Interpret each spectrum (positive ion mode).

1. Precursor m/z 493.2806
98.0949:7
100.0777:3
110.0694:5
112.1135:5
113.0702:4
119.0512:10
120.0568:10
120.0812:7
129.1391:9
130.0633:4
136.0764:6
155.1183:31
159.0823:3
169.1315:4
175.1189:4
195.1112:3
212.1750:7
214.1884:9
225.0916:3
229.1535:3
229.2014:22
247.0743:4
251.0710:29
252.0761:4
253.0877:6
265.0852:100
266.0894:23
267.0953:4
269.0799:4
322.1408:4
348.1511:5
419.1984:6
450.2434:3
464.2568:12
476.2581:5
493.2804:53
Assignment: Tentatively O=C1C2c3cc(ccc3OC2c2ccc(O)cc2)C2CC(O)=NCCCN1CCCCNCCCN2 or a related isomer (C28H36N4O4, [M+H]+). Elutes at 3.3 min.
Candidates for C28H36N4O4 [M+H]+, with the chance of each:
- 35% O=C1C2c3cc(ccc3OC2c2ccc(O)cc2)C2CC(O)=NCCCN1CCCCNCCCN2
- 12% O=C1CC2NCCCNCCCCN(CCCN1)C(=O)C=Cc1ccc(O)c(c1)Oc1ccc2cc1
- 11% O=C1CC2NCCCNCCCCN(CCCN1)C(=O)C1c3c(cccc32)OC1c1ccc(O)cc1
- 6% O=C1CC2NCCCCNCCCN(CCCN1)C(=O)C1c3cc2ccc3OC1c1ccc(O)cc1
- 36% other
Assigned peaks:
- m/z 120.0568 C8H8O+•
- m/z 120.0812 C8H10N+
- m/z 129.1391 C7H17N2+
- m/z 136.0764 C8H10NO+
- m/z 155.1183 C8H15N2O+
- m/z 175.1189 C6H15N4O2+
- m/z 212.1750 C11H22N3O+
- m/z 229.2014 C11H25N4O+
- m/z 251.0710 C16H11O3+
- m/z 265.0852 C17H13O3+
- m/z 419.1984 C25H27N2O4+ loss of C3H10N2
- m/z 464.2568 C27H34N3O4+ loss of CH3N
- m/z 493.2804 precursor

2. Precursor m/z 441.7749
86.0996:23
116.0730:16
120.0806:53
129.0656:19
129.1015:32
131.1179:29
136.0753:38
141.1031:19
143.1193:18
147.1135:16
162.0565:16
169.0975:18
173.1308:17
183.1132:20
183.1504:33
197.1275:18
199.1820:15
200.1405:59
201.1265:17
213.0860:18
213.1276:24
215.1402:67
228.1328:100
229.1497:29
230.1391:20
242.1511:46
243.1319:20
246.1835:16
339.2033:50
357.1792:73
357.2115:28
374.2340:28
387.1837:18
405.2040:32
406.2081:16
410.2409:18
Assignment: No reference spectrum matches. No formula scored well. Low-mass fragments fit 141.1031 C7H13N2O+, 129.0656 C5H9N2O2+, 120.0806 C8H10N+. Elutes at 3.3 min.

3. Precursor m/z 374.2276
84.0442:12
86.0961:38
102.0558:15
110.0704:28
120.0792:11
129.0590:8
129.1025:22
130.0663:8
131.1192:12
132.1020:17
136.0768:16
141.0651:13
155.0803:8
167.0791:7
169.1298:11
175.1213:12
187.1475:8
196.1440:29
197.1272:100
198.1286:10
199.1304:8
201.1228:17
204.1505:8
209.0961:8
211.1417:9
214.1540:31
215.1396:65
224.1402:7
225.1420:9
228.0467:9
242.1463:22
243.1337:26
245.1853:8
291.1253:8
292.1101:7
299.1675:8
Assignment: Tentative composition C17H32N3O6+. Elutes at 3.4 min.
Candidates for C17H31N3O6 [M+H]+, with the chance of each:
- 7% Glu-Ile-Leu, CCC(C)C(NC(=O)C(N)CCC(=O)O)C(=O)NC(CC(C)C)C(=O)O
- 6% Ile-Glu-Ile, CCC(C)C(N)C(=O)NC(CCC(=O)O)C(=O)NC(C(=O)O)C(C)CC
- 5% Leu-Glu-Leu, CC(C)CC(N)C(=O)NC(CCC(=O)O)C(=O)NC(CC(C)C)C(=O)O
- 5% Leu-Glu-Ile, CCC(C)C(NC(=O)C(CCC(=O)O)NC(=O)C(N)CC(C)C)C(=O)O
- 77% other
Assigned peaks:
- m/z 84.0442 C4H6NO+
- m/z 86.0961 C5H12N+
- m/z 102.0558 C4H8NO2+
- m/z 110.0704 C5H8N3+
- m/z 129.1025 C6H13N2O+
- m/z 132.1020 C6H14NO2+
- m/z 141.0651 C6H9N2O2+
- m/z 187.1475 C14H19+
- m/z 196.1440 C10H18N3O+
- m/z 201.1228 C9H17N2O3+
- m/z 214.1540 C10H20N3O2+
- m/z 215.1396 C10H19N2O3+
- m/z 224.1402 C11H18N3O2+
- m/z 243.1337 C11H19N2O4+
- m/z 245.1853 C12H25N2O3+

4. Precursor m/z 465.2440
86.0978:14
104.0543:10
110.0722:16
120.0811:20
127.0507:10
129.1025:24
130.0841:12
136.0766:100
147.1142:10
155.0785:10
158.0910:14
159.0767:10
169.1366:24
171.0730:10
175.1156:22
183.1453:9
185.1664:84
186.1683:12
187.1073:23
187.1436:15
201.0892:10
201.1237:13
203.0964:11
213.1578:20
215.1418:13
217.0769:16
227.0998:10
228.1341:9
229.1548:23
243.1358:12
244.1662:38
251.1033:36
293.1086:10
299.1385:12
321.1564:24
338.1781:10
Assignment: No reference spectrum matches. No formula scored well. Low-mass fragments fit 136.0766 C8H10NO+, 129.1025 C6H13N2O+, 120.0811 C8H10N+. Elutes at 3.4 min.

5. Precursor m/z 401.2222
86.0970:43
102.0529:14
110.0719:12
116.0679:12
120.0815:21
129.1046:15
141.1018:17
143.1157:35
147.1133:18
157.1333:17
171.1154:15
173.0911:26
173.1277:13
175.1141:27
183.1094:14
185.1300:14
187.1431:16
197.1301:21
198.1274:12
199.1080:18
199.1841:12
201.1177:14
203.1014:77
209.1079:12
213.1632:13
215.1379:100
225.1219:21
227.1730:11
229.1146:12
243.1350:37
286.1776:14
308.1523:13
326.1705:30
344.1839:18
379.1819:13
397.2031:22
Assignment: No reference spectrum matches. No formula scored well. Low-mass fragments fit 120.0815 C8H10N+, 86.0970 C5H12N+. Elutes at 3.4 min.

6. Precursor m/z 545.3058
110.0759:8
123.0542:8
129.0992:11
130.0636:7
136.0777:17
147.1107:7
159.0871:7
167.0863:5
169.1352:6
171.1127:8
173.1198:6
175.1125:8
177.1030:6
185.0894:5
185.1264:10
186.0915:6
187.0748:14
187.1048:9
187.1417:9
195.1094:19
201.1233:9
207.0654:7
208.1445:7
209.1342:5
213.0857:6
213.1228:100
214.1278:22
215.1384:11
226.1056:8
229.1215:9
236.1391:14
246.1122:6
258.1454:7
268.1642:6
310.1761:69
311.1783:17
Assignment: Ion C27H41N6O6+, likely [M+H]+ of C27H40N6O6; structure open. This scan alone may not settle the call. Elutes at 3.2 min.
Assigned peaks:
- m/z 159.0871 C5H11N4O2+
- m/z 167.0863 C13H11+
- m/z 171.1127 C8H15N2O2+
- m/z 175.1125 C12H15O+
- m/z 177.1030 C10H13N2O+
- m/z 186.0915 C12H12NO+
- m/z 187.0748 C12H11O2+
- m/z 195.1094 C5H15N4O4+
- m/z 201.1233 C9H17N2O3+
- m/z 208.1445 C11H18N3O+
- m/z 213.1228 C10H17N2O3+
- m/z 215.1384 C10H19N2O3+
- m/z 229.1215 C15H17O2+
- m/z 236.1391 C12H18N3O2+
- m/z 246.1122 C14H16NO3+
- m/z 258.1454 C11H20N3O4+
- m/z 310.1761 C15H24N3O4+

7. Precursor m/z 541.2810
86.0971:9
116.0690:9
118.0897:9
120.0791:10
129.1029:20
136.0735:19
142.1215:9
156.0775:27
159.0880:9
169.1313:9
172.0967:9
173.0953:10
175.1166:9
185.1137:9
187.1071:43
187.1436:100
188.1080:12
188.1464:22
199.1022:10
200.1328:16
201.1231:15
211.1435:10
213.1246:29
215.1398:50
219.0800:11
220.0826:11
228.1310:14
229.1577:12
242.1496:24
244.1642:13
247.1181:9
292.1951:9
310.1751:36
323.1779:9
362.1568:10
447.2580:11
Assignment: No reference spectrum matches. No formula scored well. Low-mass fragments fit 129.1029 C6H13N2O+, 86.0971 C5H12N+. Elutes at 3.2 min.

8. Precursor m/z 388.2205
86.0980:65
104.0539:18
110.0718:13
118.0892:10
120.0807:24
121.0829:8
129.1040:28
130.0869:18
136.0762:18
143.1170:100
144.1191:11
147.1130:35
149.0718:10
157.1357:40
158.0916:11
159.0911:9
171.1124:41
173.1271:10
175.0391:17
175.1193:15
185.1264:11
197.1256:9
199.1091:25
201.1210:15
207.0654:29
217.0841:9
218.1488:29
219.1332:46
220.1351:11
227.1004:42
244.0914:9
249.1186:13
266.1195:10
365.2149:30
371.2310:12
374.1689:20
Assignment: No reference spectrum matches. No formula scored well. Low-mass fragments fit 159.0911 C10H11N2+, 158.0916 C6H12N3O2+, 147.1130 C6H15N2O2+, 136.0762 C8H10NO+, 130.0869 C6H12NO2+, 120.0807 C8H10N+. Elutes at 3.2 min.

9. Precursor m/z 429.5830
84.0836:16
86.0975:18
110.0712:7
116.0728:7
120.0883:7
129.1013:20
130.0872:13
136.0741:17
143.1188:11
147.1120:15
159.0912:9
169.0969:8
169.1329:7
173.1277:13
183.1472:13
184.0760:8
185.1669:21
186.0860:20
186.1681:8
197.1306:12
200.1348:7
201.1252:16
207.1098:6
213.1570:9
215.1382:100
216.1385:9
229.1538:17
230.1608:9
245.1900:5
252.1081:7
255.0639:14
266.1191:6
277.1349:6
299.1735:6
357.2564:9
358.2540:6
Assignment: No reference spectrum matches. No formula scored well. Low-mass fragments fit 159.0912 C10H11N2+, 147.1120 C6H15N2O2+, 110.0712 C5H8N3+. Elutes at 3.4 min.

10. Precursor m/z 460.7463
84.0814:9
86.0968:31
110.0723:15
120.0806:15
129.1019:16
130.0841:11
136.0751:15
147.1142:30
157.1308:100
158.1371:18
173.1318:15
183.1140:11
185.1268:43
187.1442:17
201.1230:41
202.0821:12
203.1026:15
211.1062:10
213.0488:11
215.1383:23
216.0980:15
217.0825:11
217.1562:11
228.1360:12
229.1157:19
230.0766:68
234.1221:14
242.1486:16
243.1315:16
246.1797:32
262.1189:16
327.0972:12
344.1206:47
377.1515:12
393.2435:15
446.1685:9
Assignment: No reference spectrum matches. No formula scored well. Low-mass fragments fit 173.1318 C13H17+, 120.0806 C8H10N+, 86.0968 C5H12N+, 84.0814 C5H10N+. Elutes at 3.3 min.

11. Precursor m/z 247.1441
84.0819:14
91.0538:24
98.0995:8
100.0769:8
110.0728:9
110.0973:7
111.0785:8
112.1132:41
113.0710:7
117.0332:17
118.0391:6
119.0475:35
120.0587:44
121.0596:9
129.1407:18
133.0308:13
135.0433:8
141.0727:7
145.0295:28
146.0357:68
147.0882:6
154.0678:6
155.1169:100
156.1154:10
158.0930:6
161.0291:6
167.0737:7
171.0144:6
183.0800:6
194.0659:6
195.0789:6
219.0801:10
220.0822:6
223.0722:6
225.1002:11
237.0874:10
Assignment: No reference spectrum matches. No formula scored well. Low-mass fragments fit 113.0710 C5H9N2O+, 110.0973 C7H12N+, 91.0538 C7H7+. Elutes at 3.3 min.

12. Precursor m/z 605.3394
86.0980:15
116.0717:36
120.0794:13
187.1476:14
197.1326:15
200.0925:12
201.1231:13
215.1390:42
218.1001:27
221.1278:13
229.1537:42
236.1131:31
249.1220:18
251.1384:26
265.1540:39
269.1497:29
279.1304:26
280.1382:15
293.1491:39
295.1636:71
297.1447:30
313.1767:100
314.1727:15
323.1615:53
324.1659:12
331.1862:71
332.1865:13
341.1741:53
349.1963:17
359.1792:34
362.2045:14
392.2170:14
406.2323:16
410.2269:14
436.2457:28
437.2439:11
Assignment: Ion C27H49N4O11+, likely [M+H]+ of C27H48N4O11; structure open. Class: Carboxylic acids and derivatives. Elutes at 3.4 min.
Assigned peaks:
- m/z 187.1476 C14H19+
- m/z 197.1326 C15H17+
- m/z 200.0925 C9H14NO4+
- m/z 201.1231 C9H17N2O3+
- m/z 215.1390 C10H19N2O3+
- m/z 221.1278 C12H17N2O2+
- m/z 229.1537 C11H21N2O3+
- m/z 236.1131 C9H18NO6+
- m/z 249.1220 C13H17N2O3+
- m/z 251.1384 C13H19N2O3+
- m/z 265.1540 C14H21N2O3+
- m/z 269.1497 C13H21N2O4+
- m/z 279.1304 C9H19N4O6+
- m/z 280.1382 C11H22NO7+
- m/z 293.1491 C15H21N2O4+
- m/z 295.1636 C15H23N2O4+
- m/z 297.1447 C14H21N2O5+
- m/z 313.1767 C15H25N2O5+
- m/z 323.1615 C16H23N2O5+
- m/z 331.1862 C15H27N2O6+
- m/z 332.1865 C19H26NO4+
- m/z 349.1963 C15H29N2O7+
- m/z 410.2269 C20H32N3O6+
- m/z 436.2457 C24H36O7+•

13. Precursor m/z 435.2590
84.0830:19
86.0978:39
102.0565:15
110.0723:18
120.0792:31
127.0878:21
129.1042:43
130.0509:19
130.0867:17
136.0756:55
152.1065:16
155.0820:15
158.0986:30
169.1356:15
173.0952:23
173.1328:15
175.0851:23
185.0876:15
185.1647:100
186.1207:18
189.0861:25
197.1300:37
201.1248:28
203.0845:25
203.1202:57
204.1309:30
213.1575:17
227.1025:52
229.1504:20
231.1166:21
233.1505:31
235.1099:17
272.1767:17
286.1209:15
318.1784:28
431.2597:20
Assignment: Tentative composition C22H35N4O5+. Elutes at 3.3 min.

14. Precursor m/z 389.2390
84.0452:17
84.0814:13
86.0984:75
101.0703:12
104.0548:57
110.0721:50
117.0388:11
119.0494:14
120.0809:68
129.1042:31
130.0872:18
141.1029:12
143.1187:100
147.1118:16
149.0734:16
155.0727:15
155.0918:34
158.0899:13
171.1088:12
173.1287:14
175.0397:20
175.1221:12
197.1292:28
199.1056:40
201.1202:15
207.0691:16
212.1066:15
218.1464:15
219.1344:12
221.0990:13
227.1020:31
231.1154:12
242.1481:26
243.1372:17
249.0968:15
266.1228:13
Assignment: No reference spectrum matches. No formula scored well. Low-mass fragments fit 143.1187 C7H15N2O+, 141.1029 C7H13N2O+, 120.0809 C8H10N+, 101.0703 C4H9N2O+, 84.0814 C5H10N+, 84.0452 C4H6NO+. Elutes at 3.2 min.

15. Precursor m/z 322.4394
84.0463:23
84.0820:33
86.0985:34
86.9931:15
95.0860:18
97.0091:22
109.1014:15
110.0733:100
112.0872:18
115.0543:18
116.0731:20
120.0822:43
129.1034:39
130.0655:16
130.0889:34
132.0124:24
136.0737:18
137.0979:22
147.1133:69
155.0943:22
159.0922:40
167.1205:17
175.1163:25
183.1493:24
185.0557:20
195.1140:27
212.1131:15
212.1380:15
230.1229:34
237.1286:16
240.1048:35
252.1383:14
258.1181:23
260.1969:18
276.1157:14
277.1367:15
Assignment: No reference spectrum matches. No formula scored well. Low-mass fragments fit 115.0543 C9H7+, 109.1014 C8H13+, 95.0860 C7H11+. Elutes at 3.4 min.

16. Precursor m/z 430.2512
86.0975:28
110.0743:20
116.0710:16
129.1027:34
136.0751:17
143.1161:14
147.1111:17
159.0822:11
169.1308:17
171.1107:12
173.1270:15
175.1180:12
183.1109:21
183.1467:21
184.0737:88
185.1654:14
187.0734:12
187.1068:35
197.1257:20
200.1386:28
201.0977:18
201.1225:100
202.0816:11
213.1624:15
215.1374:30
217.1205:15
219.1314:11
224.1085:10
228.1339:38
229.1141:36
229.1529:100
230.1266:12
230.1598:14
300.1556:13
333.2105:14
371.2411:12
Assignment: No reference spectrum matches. No formula scored well. Low-mass fragments fit 129.1027 C6H13N2O+, 116.0710 C5H10NO2+. Elutes at 3.2 min.

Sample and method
Organism: Mus musculus
Mass spectrometer: maXis
Background: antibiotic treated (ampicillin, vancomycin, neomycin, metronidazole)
Health: healthy
Extract: methanol-water (7:3)
Treatment: gavage of Glycocholic acid
Material: caecum
Method: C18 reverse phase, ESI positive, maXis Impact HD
Title: Antibiotic Mice All Tissue
MassIVE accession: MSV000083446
